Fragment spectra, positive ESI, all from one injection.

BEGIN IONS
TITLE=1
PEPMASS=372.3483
311.2965 100 C20H39O2+
88.0760 40 C4H10NO+
106.0870 25 C4H12NO2+
312.2968 23
372.3478 16 precursor
145.1026 11 C11H13+
159.1182 7 C12H15+
313.3083 7
119.0858 6 C9H11+
95.0857 5 C7H11+
70.0635 4
124.9997 4
311.1908 3
86.0958 3
117.0724 3
163.0176 3
283.2599 3
259.0815 2
131.0900 2
109.1032 2
143.0858 2
89.0804 2
190.9635 2
END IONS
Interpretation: Tentatively N,N-bis(2-hydroxyethyl)octadecanamide, CCCCCCCCCCCCCCCCCC(=O)N(CCO)CCO or a related isomer (C22H45NO3, [M+H]+). Retention 7.5 min.
Structure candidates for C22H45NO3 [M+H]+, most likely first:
- N,N-bis(2-hydroxyethyl)octadecanamide, CCCCCCCCCCCCCCCCCC(=O)N(CCO)CCO: 0.35
- 2-(2-hydroxyethylamino)ethyl octadecanoate, CCCCCCCCCCCCCCCCCC(=O)OCCNCCO: 0.04
- something else: 0.61

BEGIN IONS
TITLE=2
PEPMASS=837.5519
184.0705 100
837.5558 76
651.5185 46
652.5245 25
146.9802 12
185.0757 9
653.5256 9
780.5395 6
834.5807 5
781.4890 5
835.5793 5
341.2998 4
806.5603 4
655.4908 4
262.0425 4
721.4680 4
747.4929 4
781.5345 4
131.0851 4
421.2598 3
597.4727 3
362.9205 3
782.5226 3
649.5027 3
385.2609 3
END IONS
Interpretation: Ion formula probably C46H79NO10P+. What was isolated is the M+1 isotope of that ion. Retention 9.8 min.

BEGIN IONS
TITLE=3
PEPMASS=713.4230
216.1238 100 C10H18NO4+
713.4228 76 precursor
298.2025 61 C16H28NO4+
499.3011 32
217.1275 14
299.2098 11
123.1155 10
242.1389 8 C12H20NO4+
159.0666 6 C7H11O4+
84.0810 6 C5H10N+
285.1859 5 C19H25O2+
500.3026 5
166.1576 4
176.0925 4
END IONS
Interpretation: Ion formula probably C36H61N2O12+. Retention 3.5 min.

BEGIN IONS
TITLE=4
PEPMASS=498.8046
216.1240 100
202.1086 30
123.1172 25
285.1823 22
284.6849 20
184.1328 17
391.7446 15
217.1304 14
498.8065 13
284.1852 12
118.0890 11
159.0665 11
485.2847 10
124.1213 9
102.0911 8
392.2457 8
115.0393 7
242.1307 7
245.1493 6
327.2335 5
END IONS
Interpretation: Not annotated. Retention 3.5 min.

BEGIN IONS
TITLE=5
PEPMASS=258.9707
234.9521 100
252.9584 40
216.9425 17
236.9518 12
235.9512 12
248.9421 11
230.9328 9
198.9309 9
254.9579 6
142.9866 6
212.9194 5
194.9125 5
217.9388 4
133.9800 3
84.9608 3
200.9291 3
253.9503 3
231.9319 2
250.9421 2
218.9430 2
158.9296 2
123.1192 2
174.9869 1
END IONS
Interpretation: Likely inorganic or metal-containing ion. Retention 0.9 min.

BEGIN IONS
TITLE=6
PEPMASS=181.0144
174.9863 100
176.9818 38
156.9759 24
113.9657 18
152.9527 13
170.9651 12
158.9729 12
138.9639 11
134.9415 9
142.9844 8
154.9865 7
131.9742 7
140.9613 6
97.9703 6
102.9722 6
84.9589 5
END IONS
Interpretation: Likely inorganic or metal-containing ion. Retention 1.4 min.

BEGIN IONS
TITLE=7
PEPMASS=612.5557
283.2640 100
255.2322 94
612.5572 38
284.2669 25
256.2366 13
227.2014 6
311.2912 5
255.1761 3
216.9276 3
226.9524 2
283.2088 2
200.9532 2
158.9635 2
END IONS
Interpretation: Formula candidates: C37H74NO5+, score 0.73. If C37H74NO5+: fragments: 283.2640 C18H35O2+, 255.2322 C16H31O2+, 227.2014 C14H27O2+. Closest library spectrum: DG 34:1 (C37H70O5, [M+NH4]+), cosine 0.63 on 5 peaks; too weak to name it. Retention 12.0 min.

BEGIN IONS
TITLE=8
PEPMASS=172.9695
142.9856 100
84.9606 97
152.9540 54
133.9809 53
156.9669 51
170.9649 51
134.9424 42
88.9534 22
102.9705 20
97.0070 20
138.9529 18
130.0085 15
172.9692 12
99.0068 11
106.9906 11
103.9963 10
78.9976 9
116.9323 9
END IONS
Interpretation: Likely inorganic or metal-containing ion. Retention 1.9 min.

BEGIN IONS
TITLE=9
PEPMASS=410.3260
410.3257 100 precursor
132.1029 59 C6H14NO2+
184.0748 13
343.1904 7
370.8808 5
361.2020 5
114.0922 5 C6H12NO+
354.8739 4
133.1032 4
163.0131 4
125.0002 4
344.2009 4
71.0749 3
136.9322 3
END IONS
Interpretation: Ion formula probably C22H45NNaO4+. A better scan would help confirm this. Retention 6.8 min.
Structure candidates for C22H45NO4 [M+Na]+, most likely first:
- 2-[bis(2-hydroxyethyl)amino]ethyl hexadecanoate, CCCCCCCCCCCCCCCC(=O)OCCN(CCO)CCO: 0.29
- something else: 0.71

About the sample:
Organism or sample type: Mus musculus
Acquired on: impact
Preparation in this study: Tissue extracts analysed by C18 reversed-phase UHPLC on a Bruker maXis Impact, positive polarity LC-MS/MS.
Method: C18 RP-UHPLC positive maXis Impact
Treatment: Trichomonas colonization
Material: vagina
Keywords: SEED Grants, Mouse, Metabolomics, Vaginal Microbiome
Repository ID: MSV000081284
